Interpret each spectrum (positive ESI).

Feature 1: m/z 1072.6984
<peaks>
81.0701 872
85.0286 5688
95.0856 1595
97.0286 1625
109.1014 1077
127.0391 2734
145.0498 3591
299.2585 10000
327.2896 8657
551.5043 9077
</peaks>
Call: Low-mass fragments fit 145.0498 C6H9O4+, 127.0391 C6H7O3+, 109.1014 C8H13+, 97.0286 C5H5O2+, 95.0856 C7H11+, 85.0286 C4H5O2+, 81.0701 C6H9+. It comes off at 460 s.

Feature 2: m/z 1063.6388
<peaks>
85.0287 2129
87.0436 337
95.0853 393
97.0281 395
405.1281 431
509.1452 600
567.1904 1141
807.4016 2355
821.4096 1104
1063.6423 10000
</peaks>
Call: Low-mass fragments fit 95.0853 C7H11+, 87.0436 C4H7O2+, 85.0287 C4H5O2+. It comes off at 461 s.

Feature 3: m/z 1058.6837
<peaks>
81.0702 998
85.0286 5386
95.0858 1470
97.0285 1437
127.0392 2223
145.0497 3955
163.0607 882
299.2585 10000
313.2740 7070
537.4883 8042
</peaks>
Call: Low-mass fragments fit 127.0392 C6H7O3+, 97.0285 C5H5O2+, 95.0858 C7H11+, 85.0286 C4H5O2+, 81.0702 C6H9+. It comes off at 461 s.

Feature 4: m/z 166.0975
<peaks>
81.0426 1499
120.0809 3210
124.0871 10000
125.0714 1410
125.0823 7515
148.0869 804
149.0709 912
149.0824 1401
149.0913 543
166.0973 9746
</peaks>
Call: Likely formula C8H11N3O ([M+H]+, ion C8H12N3O+). It comes off at 463 s.

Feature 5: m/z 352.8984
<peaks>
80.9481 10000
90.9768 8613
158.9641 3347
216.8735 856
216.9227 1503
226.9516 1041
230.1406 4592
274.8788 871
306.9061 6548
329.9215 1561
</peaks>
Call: Reads as inorganic or metal-containing ion. It comes off at 464 s.

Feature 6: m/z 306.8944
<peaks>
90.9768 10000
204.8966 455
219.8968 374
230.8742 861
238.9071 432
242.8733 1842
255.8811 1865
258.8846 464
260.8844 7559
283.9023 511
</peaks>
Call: Reads as inorganic or metal-containing ion. It comes off at 465 s.

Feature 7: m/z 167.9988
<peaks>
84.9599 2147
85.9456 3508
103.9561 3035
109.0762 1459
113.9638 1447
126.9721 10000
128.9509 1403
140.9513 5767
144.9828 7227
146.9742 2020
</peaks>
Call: Reads as inorganic or metal-containing ion. It comes off at 466 s.

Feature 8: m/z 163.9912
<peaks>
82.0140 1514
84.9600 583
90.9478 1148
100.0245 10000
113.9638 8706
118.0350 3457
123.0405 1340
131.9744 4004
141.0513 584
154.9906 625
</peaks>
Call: Probably not a sample metabolite as such: iron adduct ion, FeC5H6N3+. It comes off at 468 s.

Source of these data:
Organism: Bacillus subtilis
Acquired on: Q Exactive
Preparation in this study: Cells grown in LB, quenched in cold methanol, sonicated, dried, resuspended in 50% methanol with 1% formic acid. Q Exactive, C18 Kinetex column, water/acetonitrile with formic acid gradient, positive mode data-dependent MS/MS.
Dataset: Bacillus-Fungus interaction IV
